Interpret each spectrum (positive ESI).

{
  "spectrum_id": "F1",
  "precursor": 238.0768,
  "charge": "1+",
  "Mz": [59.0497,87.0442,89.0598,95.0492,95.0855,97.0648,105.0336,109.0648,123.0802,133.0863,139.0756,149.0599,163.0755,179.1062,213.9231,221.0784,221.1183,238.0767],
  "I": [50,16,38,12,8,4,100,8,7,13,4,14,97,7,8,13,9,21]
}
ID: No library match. No confident formula. Low-mass fragments fit 59.0497 C3H7O+. Retention 0.9 min.

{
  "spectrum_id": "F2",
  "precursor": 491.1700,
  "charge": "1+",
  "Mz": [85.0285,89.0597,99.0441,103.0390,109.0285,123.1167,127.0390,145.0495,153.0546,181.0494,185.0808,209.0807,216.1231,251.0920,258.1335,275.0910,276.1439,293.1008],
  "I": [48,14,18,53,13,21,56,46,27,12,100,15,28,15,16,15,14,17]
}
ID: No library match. No confident formula. Low-mass fragments fit 123.1167 C9H15+, 109.0285 C6H5O2+, 103.0390 C4H7O3+, 99.0441 C5H7O2+, 89.0597 C4H9O2+, 85.0285 C4H5O2+. Retention 2.1 min.

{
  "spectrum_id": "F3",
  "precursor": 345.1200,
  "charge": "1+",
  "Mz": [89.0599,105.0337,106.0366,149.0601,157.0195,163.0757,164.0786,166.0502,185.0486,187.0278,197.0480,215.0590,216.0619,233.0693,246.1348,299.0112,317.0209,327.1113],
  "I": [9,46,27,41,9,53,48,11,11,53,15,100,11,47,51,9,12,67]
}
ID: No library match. Ranked ion formulas (unconfirmed): C14H22N2O6P+ 0.62. If right, neutral C14H21N2O6P, [M+H]+. Assuming C14H22N2O6P+: peaks explained: 327.1113 C14H20N2O5P+, 233.0693 C8H14N2O4P+, 215.0590 C8H12N2O3P+, 187.0278 C6H8N2O3P+, 166.0502 C8H8NO3+, 163.0757 C10H11O2+, 149.0601 C9H9O2+, 105.0337 C7H5O+, 89.0599 C4H9O2+. Retention 0.8 min.

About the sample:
Sample origin: Homo sapiens
Instrument: Q Exactive
This injection: extract: ethanol-water (9:1); time: day 4; material: arm skin swab; method: C18 reverse phase, positive ESI, Q Exactive
